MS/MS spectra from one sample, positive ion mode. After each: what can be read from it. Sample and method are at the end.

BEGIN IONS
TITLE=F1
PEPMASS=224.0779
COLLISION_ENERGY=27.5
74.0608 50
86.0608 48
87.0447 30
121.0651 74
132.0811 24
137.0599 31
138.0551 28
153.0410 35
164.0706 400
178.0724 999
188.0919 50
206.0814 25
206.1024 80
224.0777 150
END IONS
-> Ion formula probably C8H10N5O3+.
Ranked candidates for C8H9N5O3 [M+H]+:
- 8% 3-(6-aminopurin-9-yl)-2-hydroxypropanoic acid, Nc1ncnc2c1ncn2CC(O)C(=O)O
- 6% 2-[(6-oxo-1,7-dihydropurin-2-yl)amino]propanoic acid, CC(Nc1nc2nc[nH]c2c(=O)[nH]1)C(=O)O
- 4% O=C(O)C(O)CNc1ncnc2nc[nH]c12 (in silico)
- 82% something else
Fragment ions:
- 86.0608 C4H8NO+
- 178.0724 C7H8N5O+ (loss of CH2O2)
- 224.0777 precursor

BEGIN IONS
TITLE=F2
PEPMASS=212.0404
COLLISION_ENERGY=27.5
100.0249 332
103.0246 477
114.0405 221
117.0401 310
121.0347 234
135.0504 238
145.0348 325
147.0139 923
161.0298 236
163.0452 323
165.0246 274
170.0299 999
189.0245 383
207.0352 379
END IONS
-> Precursor loses C2H2O to 170.0299.

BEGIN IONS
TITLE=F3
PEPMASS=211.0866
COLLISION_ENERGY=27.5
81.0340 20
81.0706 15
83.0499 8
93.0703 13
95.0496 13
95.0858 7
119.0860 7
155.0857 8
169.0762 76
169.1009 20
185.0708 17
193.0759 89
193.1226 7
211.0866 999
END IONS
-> Likely 1-acetyl beta carboline, CC(=O)c1nccc2c1[nH]c1ccccc12 or a close isomer (C13H10N2O, [M+H]+).
Ranked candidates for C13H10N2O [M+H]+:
- 46% 1-acetyl beta carboline, CC(=O)c1nccc2c1[nH]c1ccccc12
- 6% 1-(9H-pyrido[3,4-b]indol-4-yl)ethanone, CC(=O)c1cncc2[nH]c3ccccc3c12
- 4% 1-(3H-benzo[e]benzimidazol-2-yl)ethanone, CC(=O)c1nc2c(ccc3ccccc32)[nH]1
- 44% something else
Fragment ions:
- 81.0340 C5H5O+
- 83.0499 C5H7O+
- 95.0496 C6H7O+
- 155.0857 C12H11+ (loss of CN2O)
- 169.0762 C11H9N2+ (loss of C2H2O)
- 185.0708 C11H9N2O+ (loss of C2H2)
- 193.0759 C13H9N2+ (loss of H2O)
- 211.0866 precursor

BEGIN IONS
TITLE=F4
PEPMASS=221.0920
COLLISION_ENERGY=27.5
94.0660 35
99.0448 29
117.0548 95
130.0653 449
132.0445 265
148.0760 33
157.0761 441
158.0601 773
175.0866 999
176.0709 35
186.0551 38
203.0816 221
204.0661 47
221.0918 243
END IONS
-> [M+H]+ of C11H12N2O3; best candidate, uncertain: Oxindolylalanine, NC(CC1C(=O)Nc2ccccc21)C(=O)O. Class: Indoles and derivatives.
Ranked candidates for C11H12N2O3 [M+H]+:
- 64% Oxindolylalanine, NC(CC1C(=O)Nc2ccccc21)C(=O)O
- 4% O=C(O)C1CC2c3ccccc3NOC2N1
- 4% 2-(3-amino-2-oxo-3,4-dihydro-1H-quinolin-4-yl)acetic acid, NC1C(=O)Nc2ccccc2C1CC(=O)O
- 3% O=C(O)C1CC2(O)c3ccccc3NC2N1
- 25% something else
Fragment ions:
- 117.0548 C5H9O3+
- 130.0653 C9H8N+ (loss of C2H5NO3)
- 132.0445 C8H6NO+ (loss of C3H7NO2)
- 157.0761 C10H9N2+ (loss of CH2O2 + H2O)
- 158.0601 C10H8NO+ (loss of CH5NO2)
- 175.0866 C10H11N2O+ (loss of CH2O2)
- 203.0816 C11H11N2O2+ (loss of H2O)
- 204.0661 C11H10NO3+ (loss of NH3)
- 221.0918 precursor

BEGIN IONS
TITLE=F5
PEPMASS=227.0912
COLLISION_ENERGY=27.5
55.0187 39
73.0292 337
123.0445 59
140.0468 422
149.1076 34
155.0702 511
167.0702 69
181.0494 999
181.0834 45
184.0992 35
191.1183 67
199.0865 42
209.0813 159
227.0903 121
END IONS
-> Likely COc1cc(C(=O)CCO)cc(OC)c1O (C11H14O5, [M+H]+). Class: Organooxygen compounds.
Ranked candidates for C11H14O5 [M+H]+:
- 73% COc1cc(C(=O)CCO)cc(OC)c1O
- 27% something else
Fragment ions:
- 73.0292 C3H5O2+
- 123.0445 C7H7O2+
- 140.0468 C7H8O3+•
- 155.0702 C8H11O3+ (loss of C3H4O2)
- 167.0702 C9H11O3+ (loss of C2H4O2)
- 181.0494 C9H9O4+ (loss of C2H6O)
- 209.0813 C11H13O4+ (loss of H2O)
- 227.0903 precursor

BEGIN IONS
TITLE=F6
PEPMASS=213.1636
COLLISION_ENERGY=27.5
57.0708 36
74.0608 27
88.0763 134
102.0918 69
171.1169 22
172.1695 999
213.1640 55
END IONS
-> Ion formula probably C16H21+. The call may need more than this one scan. Some main peaks are unassigned, so the spectrum may be mixed.

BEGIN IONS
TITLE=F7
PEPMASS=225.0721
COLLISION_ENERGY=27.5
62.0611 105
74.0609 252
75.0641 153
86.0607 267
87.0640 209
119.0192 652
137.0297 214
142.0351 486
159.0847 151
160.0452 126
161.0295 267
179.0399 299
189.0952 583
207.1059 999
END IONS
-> Precursor loses HCl to 189.0952.

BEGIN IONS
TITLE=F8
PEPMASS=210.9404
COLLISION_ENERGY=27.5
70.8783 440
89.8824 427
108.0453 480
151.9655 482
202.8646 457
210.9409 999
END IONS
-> Reads as inorganic or metal-containing ion.

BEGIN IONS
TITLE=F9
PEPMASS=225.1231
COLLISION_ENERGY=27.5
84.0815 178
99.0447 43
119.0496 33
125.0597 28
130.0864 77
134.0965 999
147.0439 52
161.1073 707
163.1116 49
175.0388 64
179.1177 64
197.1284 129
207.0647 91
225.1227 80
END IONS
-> [M+H]+ of C11H16N2O3; best candidate, uncertain: 2-amino-6-(2-formylpyrrol-1-yl)hexanoic acid, NC(CCCCn1cccc1C=O)C(=O)O. Class: Carboxylic acids and derivatives.
Ranked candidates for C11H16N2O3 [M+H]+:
- 52% 2-amino-6-(2-formylpyrrol-1-yl)hexanoic acid, NC(CCCCn1cccc1C=O)C(=O)O
- 48% something else
Fragment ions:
- 84.0815 C5H10N+
- 99.0447 C5H7O2+
- 130.0864 C6H12NO2+ (loss of C5H5NO)
- 134.0965 C9H12N+ (loss of C2H5NO3)
- 147.0439 C9H7O2+ (loss of C2H10N2O)
- 161.1073 C10H13N2+ (loss of CH2O2 + H2O)
- 179.1177 C10H15N2O+ (loss of CH2O2)
- 197.1284 C10H17N2O2+ (loss of CO)
- 225.1227 precursor

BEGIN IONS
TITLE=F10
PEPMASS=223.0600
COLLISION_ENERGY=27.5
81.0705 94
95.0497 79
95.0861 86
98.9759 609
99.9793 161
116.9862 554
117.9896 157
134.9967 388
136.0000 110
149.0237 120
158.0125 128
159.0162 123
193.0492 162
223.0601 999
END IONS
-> Ion formula probably C11H11O5+. Some main peaks are unassigned, so the spectrum may be mixed.

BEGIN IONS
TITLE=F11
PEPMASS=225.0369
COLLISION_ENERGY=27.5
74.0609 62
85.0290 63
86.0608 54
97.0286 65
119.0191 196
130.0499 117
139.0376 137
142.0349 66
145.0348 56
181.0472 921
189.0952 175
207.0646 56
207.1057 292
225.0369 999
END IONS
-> Precursor loses CO2 to 181.0472, C3H2O3 to 139.0376. Small ions: 97.0286 C5H5O2+, 85.0290 C4H5O2+.

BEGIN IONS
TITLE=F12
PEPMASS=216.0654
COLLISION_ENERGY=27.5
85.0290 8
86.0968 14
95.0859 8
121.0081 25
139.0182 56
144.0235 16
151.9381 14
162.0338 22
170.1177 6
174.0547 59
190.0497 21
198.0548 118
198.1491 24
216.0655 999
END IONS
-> Ion C12H10NO3+, likely [M+H]+ of C12H9NO3; structure open.
Ranked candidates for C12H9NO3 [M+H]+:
- 14% 4-acetyl-3-methylisoquinoline-5,8-dione, CC(=O)c1c(C)ncc2c1C(=O)C=CC2=O
- 7% 2-phenoxypyridine-3-carboxylic acid, O=C(O)c1cccnc1Oc1ccccc1
- 79% something else
Fragment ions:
- 85.0290 C4H5O2+
- 174.0547 C10H8NO2+ (loss of C2H2O)
- 190.0497 C10H8NO3+ (loss of C2H2)
- 198.0548 C12H8NO2+ (loss of H2O)
- 216.0655 precursor

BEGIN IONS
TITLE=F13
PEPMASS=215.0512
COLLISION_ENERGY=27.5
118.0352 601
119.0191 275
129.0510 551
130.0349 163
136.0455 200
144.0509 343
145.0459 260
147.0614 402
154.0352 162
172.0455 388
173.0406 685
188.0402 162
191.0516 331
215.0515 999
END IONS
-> Precursor loses HCN to 188.0402, C2H2O to 173.0406, HNCO to 172.0455, C3H2O3 to 129.0510.

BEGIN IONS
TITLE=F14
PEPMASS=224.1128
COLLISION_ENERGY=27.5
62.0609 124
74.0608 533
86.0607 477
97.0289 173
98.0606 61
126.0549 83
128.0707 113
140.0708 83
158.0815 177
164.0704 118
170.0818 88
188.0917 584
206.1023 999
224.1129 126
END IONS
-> Ion C8H18NO6+, likely [M+H]+ of C8H17NO6; structure open. Class: Organooxygen compounds.
Fragment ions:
- 62.0609 C2H8NO+
- 74.0608 C3H8NO+
- 86.0607 C4H8NO+
- 97.0289 C5H5O2+
- 98.0606 C5H8NO+
- 126.0549 C6H8NO2+ (loss of C2H10O4)
- 128.0707 C6H10NO2+ (loss of C2H8O4)
- 140.0708 C7H10NO2+ (loss of CH8O4)
- 158.0815 C7H12NO3+ (loss of CH6O3)
- 170.0818 C8H12NO3+ (loss of 3 H2O)
- 188.0917 C8H14NO4+ (loss of 2 H2O)
- 206.1023 C8H16NO5+ (loss of H2O)
- 224.1129 precursor

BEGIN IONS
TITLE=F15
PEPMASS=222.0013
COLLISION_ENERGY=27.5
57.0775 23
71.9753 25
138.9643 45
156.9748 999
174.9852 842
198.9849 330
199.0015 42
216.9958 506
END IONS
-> Reads as inorganic or metal-containing ion.

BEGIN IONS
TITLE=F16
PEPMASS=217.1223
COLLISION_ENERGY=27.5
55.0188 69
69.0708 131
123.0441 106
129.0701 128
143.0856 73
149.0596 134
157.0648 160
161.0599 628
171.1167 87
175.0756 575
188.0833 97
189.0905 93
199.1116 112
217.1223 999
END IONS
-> Ion formula probably C14H17O2+. The call may need more than this one scan.
Fragment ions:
- 55.0188 C3H3O+
- 69.0708 C5H9+
- 123.0441 C7H7O2+ (loss of C7H10)
- 129.0701 C10H9+ (loss of C4H8O2)
- 143.0856 C11H11+ (loss of C3H6O2)
- 149.0596 C9H9O2+ (loss of C5H8)
- 157.0648 C11H9O+ (loss of C3H8O)
- 161.0599 C10H9O2+ (loss of C4H8)
- 171.1167 C13H15+ (loss of CH2O2)
- 175.0756 C11H11O2+ (loss of C3H6)
- 188.0833 C12H12O2+•
- 189.0905 C12H13O2+ (loss of C2H4)
- 199.1116 C14H15O+ (loss of H2O)
- 217.1223 precursor

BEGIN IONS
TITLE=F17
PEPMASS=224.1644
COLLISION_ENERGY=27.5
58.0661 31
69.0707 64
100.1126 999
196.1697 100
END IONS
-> [M+H]+ of C13H21NO2; best candidate, uncertain: guaiactamine, CCN(CC)CCOc1ccccc1OC. Class: Phenol ethers.
Ranked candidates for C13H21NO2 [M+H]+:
- 55% guaiactamine, CCN(CC)CCOc1ccccc1OC
- 45% something else
Fragment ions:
- 69.0707 C5H9+
- 100.1126 C6H14N+
- 196.1697 C12H22NO+ (loss of CO)

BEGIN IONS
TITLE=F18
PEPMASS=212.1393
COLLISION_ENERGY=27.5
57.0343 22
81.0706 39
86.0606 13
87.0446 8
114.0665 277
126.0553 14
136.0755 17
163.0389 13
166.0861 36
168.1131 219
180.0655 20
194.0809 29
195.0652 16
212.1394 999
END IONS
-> Ion C10H18N3O2+, likely [M+H]+ of C10H17N3O2; structure open.
Fragment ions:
- 57.0343 C3H5O+
- 81.0706 C6H9+
- 86.0606 C4H8NO+
- 114.0665 C4H8N3O+ (loss of C6H10O)
- 126.0553 C6H8NO2+ (loss of C4H10N2)
- 136.0755 C8H10NO+ (loss of C2H8N2O)
- 166.0861 C9H12NO2+ (loss of CH6N2)
- 168.1131 C8H14N3O+ (loss of C2H4O)
- 212.1394 precursor

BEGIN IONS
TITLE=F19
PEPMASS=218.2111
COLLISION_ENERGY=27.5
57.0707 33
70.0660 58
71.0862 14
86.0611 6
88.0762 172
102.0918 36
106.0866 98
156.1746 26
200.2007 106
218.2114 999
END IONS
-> [M+H]+ of C12H27NO2; best candidate, uncertain: 2-[2-hydroxyethyl(octyl)amino]ethanol, CCCCCCCCN(CCO)CCO. Class: Organonitrogen compounds.
Ranked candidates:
- 59% 2-[2-hydroxyethyl(octyl)amino]ethanol, CCCCCCCCN(CCO)CCO as [M+H]+
- 7% Dodecanoic acid, CCCCCCCCCCCC(=O)O as [M+NH4]+
- 34% something else
Fragment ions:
- 57.0707 C4H9+
- 70.0660 C4H8N+
- 71.0862 C5H11+
- 88.0762 C4H10NO+
- 102.0918 C5H12NO+
- 106.0866 C4H12NO2+
- 156.1746 C10H22N+ (loss of C2H6O2)
- 200.2007 C12H26NO+ (loss of H2O)
- 218.2114 precursor

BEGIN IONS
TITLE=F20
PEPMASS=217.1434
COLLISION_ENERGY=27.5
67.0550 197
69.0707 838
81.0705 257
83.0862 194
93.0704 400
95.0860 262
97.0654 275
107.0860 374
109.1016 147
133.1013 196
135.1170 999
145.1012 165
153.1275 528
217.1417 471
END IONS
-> Likely Undecanedioic acid, O=C(O)CCCCCCCCCC(=O)O (C11H20O4, [M+H]+).
Ranked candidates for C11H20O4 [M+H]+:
- 84% Undecanedioic acid, O=C(O)CCCCCCCCCC(=O)O
- 16% something else
Fragment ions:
- 67.0550 C5H7+
- 69.0707 C5H9+
- 81.0705 C6H9+
- 83.0862 C6H11+
- 93.0704 C7H9+
- 95.0860 C7H11+
- 97.0654 C6H9O+
- 107.0860 C8H11+
- 109.1016 C8H13+
- 133.1013 C10H13+ (loss of CH8O4)
- 135.1170 C10H15+ (loss of CH6O4)
- 145.1012 C11H13+ (loss of H8O4)
- 153.1275 C10H17O+ (loss of CH2O2 + H2O)
- 217.1417 precursor

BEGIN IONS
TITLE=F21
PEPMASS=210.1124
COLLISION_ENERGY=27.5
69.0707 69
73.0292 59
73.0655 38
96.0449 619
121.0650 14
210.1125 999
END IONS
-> Ion formula probably C11H16NO3+.
Ranked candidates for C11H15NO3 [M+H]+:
- 11% 6-(4-oxo-1-pyridinyl)hexanoic acid, O=C(O)CCCCCn1ccc(=O)cc1
- 5% 6-pyridin-3-yloxyhexanoic acid, O=C(O)CCCCCOc1cccnc1
- 84% something else
Fragment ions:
- 69.0707 C5H9+
- 73.0292 C3H5O2+
- 73.0655 C4H9O+
- 96.0449 C5H6NO+
- 210.1125 precursor

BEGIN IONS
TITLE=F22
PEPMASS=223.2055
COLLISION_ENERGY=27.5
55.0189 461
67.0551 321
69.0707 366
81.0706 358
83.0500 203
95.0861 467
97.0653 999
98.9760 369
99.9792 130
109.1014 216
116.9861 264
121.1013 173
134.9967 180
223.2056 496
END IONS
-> Ion C15H27O+, likely [M+H]+ of C15H26O; structure open.
Fragment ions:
- 55.0189 C3H3O+
- 67.0551 C5H7+
- 69.0707 C5H9+
- 81.0706 C6H9+
- 83.0500 C5H7O+
- 95.0861 C7H11+
- 97.0653 C6H9O+
- 109.1014 C8H13+
- 121.1013 C9H13+
- 223.2056 precursor

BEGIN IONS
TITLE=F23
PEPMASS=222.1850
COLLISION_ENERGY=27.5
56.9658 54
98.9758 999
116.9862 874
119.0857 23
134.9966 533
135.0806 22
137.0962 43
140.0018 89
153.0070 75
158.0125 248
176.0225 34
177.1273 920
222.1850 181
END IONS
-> Ion formula probably C14H24NO+. Some main peaks are unassigned, so the spectrum may be mixed.

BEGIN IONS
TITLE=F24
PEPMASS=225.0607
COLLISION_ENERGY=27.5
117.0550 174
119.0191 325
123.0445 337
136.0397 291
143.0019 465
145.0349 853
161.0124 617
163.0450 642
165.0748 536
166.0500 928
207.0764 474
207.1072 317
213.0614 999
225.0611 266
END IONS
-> Small ions: 117.0550 C5H9O3+.

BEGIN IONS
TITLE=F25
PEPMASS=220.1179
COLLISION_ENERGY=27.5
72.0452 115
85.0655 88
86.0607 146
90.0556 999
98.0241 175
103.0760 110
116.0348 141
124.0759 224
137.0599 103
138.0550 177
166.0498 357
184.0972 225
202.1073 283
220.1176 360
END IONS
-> Likely pantothenic acid, CC(C)(CO)C(O)C(=O)NCCC(=O)O (C9H17NO5, [M+H]+).
Ranked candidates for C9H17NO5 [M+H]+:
- 84% pantothenic acid, CC(C)(CO)C(O)C(=O)NCCC(=O)O
- 16% something else
Fragment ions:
- 72.0452 C3H6NO+
- 85.0655 C5H9O+
- 86.0607 C4H8NO+
- 90.0556 C3H8NO2+
- 98.0241 C4H4NO2+
- 103.0760 C5H11O2+
- 116.0348 C4H6NO3+
- 124.0759 C7H10NO+ (loss of C2H8O4)
- 137.0599 C8H9O2+ (loss of CH9NO3)
- 138.0550 C7H8NO2+ (loss of C2H10O3)
- 184.0972 C9H14NO3+ (loss of 2 H2O)
- 202.1073 C9H16NO4+ (loss of H2O)
- 220.1176 precursor

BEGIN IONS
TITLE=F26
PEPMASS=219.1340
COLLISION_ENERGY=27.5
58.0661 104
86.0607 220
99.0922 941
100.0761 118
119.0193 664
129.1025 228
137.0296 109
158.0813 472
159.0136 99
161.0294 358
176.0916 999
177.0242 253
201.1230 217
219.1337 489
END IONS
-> Ion C9H19N2O4+, likely [M+H]+ of C9H18N2O4; structure open.
Fragment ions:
- 58.0661 C3H8N+
- 86.0607 C4H8NO+
- 99.0922 C5H11N2+
- 100.0761 C5H10NO+
- 129.1025 C6H13N2O+ (loss of C3H6O3)
- 158.0813 C7H12NO3+ (loss of C2H7NO)
- 176.0916 C7H14NO4+ (loss of C2H5N)
- 201.1230 C9H17N2O3+ (loss of H2O)
- 219.1337 precursor

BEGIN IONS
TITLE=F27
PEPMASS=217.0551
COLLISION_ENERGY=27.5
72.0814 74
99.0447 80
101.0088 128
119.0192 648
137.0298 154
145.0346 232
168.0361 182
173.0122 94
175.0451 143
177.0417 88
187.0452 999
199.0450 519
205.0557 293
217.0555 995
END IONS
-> Precursor loses H2O to 199.0450, CH2O to 187.0452, C2H2O to 175.0451. Small ions: 99.0447 C5H7O2+.

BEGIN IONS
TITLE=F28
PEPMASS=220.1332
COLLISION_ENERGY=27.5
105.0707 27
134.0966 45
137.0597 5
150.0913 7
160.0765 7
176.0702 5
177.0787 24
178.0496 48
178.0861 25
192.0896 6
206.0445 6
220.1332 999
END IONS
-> Ion formula C13H18NO2+; adduct and structure open.
Fragment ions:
- 105.0707 C8H9+
- 134.0966 C9H12N+ (loss of C4H6O2)
- 137.0597 C8H9O2+ (loss of C5H9N)
- 150.0913 C9H12NO+ (loss of C4H6O)
- 160.0765 C10H10NO+ (loss of C3H8O)
- 176.0702 C10H10NO2+ (loss of C3H8)
- 177.0787 C10H11NO2+•
- 178.0861 C10H12NO2+ (loss of C3H6)
- 220.1332 precursor

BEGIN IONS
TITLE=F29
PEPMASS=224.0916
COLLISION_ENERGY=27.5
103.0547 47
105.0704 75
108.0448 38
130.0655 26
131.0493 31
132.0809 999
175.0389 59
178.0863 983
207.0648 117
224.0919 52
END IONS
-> [M+H]+ of C11H13NO4; best candidate, uncertain: 2-(carboxymethylamino)-3-phenylpropanoic acid, O=C(O)CNC(Cc1ccccc1)C(=O)O. Class: Carboxylic acids and derivatives.
Ranked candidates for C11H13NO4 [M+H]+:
- 52% 2-(carboxymethylamino)-3-phenylpropanoic acid, O=C(O)CNC(Cc1ccccc1)C(=O)O
- 48% something else
Fragment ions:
- 103.0547 C8H7+
- 105.0704 C8H9+
- 132.0809 C9H10N+ (loss of C2H4O4)
- 175.0389 C10H7O3+ (loss of CH7NO)
- 178.0863 C10H12NO2+ (loss of CH2O2)
- 207.0648 C11H11O4+ (loss of NH3)
- 224.0919 precursor

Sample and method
Source given for the study: Coptis chinensis
Instrument: Q Exactive
Data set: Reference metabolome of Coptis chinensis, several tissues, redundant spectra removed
